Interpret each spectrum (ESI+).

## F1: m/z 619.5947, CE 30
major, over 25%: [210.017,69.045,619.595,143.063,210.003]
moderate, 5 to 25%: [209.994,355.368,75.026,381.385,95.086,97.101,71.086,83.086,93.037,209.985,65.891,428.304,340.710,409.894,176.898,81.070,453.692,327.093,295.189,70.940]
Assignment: Small ions: 97.101 C7H13+, 95.086 C7H11+, 83.086 C6H11+, 81.070 C6H9+, 71.086 C5H11+, 69.045 C3H5N2+. tR 17.9 min.

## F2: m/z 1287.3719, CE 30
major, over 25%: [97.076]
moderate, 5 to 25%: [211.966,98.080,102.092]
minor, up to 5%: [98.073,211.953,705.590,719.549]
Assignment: Small ions: 102.092 C5H12NO+, 97.076 C5H9N2+. tR 17.9 min.

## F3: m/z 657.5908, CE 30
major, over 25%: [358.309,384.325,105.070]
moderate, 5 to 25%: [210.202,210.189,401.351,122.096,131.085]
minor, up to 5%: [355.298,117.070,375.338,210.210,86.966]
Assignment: Best ion formula, uncertain: C42H77N2O3+. tR 17.9 min.

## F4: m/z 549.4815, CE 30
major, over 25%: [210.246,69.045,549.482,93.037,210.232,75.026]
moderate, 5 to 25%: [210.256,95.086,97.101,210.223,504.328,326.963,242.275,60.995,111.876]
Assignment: Small ions: 97.101 C7H13+, 95.086 C7H11+, 69.045 C3H5N2+. tR 17.9 min.

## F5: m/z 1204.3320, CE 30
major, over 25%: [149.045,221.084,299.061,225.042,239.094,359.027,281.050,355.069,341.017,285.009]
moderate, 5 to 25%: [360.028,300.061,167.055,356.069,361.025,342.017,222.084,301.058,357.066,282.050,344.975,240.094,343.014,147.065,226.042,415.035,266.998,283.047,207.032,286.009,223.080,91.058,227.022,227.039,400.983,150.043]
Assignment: Small ions: 149.045 C5H9O5+, 147.065 C6H11O4+. tR 17.9 min.

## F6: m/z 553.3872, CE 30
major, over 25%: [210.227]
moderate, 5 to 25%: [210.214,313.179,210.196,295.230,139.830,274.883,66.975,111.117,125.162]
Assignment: Best ion formula, uncertain: C30H58NaO5S+. This ion alone may not settle the call. Much of the strong signal is not assigned to this ion. tR 17.9 min.

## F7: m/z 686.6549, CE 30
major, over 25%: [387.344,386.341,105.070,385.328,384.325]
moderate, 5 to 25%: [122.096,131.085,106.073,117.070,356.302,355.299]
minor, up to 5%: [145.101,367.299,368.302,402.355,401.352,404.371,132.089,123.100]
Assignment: Small ions: 131.085 C10H11+, 122.096 C8H12N+, 117.070 C9H9+, 105.070 C8H9+. The spectrum may be mixed. tR 17.9 min.

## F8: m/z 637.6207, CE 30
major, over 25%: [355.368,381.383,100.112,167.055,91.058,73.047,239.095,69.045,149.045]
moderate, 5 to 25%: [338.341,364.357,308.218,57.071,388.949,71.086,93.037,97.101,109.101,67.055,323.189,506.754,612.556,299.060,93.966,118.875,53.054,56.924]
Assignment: Small ions: 149.045 C5H9O5+, 109.101 C8H13+, 100.112 C6H14N+, 97.101 C7H13+, 71.086 C5H11+, 69.045 C3H5N2+, 67.055 C5H7+. tR 17.9 min.

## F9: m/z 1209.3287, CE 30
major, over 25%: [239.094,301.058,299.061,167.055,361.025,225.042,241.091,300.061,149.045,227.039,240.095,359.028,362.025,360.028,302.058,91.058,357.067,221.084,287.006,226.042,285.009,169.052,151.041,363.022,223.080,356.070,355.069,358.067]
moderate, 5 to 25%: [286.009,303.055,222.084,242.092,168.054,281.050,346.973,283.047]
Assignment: Small ions: 149.045 C5H9O5+. tR 17.9 min.

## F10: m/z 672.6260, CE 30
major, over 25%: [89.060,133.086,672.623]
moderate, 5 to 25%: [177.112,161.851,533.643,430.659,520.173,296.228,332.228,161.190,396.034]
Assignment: Tentatively the lipid Cer 42:1;O2 (C42H83NO3, [M+Na]+). This ion alone may not settle the call. Confidence 0.69. tR 18.0 min.

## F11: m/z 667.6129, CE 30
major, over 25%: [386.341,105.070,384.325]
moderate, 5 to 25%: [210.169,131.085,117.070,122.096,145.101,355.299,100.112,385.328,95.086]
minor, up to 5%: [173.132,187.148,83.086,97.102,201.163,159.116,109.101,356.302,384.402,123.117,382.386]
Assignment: Small ions: 145.101 C11H13+, 131.085 C10H11+, 122.096 C8H12N+, 117.070 C9H9+, 105.070 C8H9+, 100.112 C6H14N+, 95.086 C7H11+. tR 18.0 min.

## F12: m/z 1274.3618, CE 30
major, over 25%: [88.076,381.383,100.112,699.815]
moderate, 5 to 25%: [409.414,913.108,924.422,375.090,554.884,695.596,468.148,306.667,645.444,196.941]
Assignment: Small ions: 100.112 C6H14N+, 88.076 C4H10NO+. tR 18.0 min.

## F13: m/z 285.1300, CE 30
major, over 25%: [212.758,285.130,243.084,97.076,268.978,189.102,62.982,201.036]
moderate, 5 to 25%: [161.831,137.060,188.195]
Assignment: Precursor loses C3H6 to 243.084. tR 18.0 min.

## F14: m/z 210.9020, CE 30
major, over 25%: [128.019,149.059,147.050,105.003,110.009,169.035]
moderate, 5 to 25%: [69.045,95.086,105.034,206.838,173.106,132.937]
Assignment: Not annotated. The spectrum may be mixed. tR 18.0 min.

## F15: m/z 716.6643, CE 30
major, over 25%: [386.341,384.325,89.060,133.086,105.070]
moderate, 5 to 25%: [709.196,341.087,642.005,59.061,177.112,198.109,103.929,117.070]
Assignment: Small ions: 117.070 C9H9+, 105.070 C8H9+, 89.060 C4H9O2+. Often a marker: 89.060 (polyethylene glycol unit); isomers are possible. tR 18.0 min.

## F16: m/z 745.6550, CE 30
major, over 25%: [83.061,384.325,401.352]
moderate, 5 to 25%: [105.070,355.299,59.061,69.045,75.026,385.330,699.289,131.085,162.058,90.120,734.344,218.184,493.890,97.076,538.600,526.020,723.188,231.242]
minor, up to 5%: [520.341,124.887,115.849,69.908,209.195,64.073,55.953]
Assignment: Small ions: 131.085 C10H11+, 105.070 C8H9+, 97.076 C5H9N2+, 83.061 C4H7N2+, 69.045 C3H5N2+. tR 18.0 min.

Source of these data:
Mass spectrometer: Thermo Q Exactive HF-X Orbitrap
Method: reversed phase C30, polarity switching
Run type: pooled QC
Sample metadata: sample source: Plasma VLDL Fraction; material: Blood (plasma); sec fraction: QC Pool; chromatography: Reversed phase; Thermo Accucore C30 (150 x 2.1 mm, 2.6 µm)
Dataset: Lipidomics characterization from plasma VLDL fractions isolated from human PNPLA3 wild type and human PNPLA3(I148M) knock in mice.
